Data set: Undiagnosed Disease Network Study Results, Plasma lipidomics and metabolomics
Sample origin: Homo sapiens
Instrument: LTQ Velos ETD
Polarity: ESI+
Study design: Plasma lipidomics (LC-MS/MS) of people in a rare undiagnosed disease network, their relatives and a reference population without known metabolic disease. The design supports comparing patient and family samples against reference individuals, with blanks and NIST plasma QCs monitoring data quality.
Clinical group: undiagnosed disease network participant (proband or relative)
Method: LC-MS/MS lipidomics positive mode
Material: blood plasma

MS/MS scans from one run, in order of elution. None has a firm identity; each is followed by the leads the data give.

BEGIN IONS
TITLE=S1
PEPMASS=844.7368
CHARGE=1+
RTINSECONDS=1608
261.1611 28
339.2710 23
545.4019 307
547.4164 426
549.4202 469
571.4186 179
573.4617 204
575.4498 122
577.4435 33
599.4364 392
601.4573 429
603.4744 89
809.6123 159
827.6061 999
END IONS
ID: Best ion formula, uncertain: C53H98NO6+. Some main peaks are unassigned, so the spectrum may be mixed.

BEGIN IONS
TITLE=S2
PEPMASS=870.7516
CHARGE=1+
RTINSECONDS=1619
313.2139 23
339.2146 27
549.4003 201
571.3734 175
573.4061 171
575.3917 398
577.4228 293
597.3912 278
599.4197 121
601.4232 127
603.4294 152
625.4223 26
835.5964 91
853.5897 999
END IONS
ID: Best ion formula, uncertain: C55H100NO6+. Some main peaks are unassigned, so the spectrum may be mixed.

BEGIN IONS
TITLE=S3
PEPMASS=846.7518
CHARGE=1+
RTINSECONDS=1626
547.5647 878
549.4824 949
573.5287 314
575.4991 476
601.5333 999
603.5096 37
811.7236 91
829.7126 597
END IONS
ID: Best ion formula, uncertain: C53H100NO6+.

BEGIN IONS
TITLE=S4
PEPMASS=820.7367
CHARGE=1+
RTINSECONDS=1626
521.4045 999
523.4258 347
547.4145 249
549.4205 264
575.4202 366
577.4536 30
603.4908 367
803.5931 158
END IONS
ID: Best ion formula, uncertain: C51H98NO6+. Some main peaks are unassigned, so the spectrum may be mixed.

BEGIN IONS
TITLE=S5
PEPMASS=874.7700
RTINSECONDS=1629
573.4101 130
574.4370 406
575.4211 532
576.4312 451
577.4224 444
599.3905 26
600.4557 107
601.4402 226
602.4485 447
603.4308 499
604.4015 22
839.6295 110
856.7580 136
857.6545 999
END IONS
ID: Best ion formula, uncertain: C55H102NO6+. What was isolated is the M+2 isotope of that ion.

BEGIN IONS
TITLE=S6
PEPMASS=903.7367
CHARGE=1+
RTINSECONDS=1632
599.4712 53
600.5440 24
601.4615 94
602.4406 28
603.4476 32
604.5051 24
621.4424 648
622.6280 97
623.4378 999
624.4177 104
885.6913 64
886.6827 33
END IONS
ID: The ion is C57H100NaO6+. This scan alone may not settle the call. Some main peaks are unassigned, so the spectrum may be mixed.

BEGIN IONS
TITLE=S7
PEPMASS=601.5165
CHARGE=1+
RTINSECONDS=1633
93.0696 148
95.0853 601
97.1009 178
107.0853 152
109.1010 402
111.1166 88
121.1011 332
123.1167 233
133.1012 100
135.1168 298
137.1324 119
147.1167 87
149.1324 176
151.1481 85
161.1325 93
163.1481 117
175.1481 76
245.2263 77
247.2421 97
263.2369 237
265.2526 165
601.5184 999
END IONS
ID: Best ion formula, uncertain: C39H69O4+.
Fragment ions: 93.0696: C7H9+ | 95.0853: C7H11+ | 97.1009: C7H13+ | 107.0853: C8H11+ | 109.1010: C8H13+ | 111.1166: C8H15+ | 121.1011: C9H13+ | 123.1167: C9H15+ | 133.1012: C10H13+ | 135.1168: C10H15+ | 137.1324: C10H17+ | 147.1167: C11H15+ | 149.1324: C11H17+ | 151.1481: C11H19+ | 161.1325: C12H17+ | 163.1481: C12H19+ | 175.1481: C13H19+ | 245.2263: C18H29+ | 247.2421: C18H31+ | 263.2369: C18H31O+ | 265.2526: C18H33O+ | 601.5184: C39H69O4+ (precursor)

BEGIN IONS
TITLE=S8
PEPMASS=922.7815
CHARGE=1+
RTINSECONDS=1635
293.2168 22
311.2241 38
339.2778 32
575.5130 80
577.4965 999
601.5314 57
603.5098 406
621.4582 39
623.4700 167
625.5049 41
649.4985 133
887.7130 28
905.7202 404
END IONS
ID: The ion is C59H104NO6+. This scan alone may not settle the call.
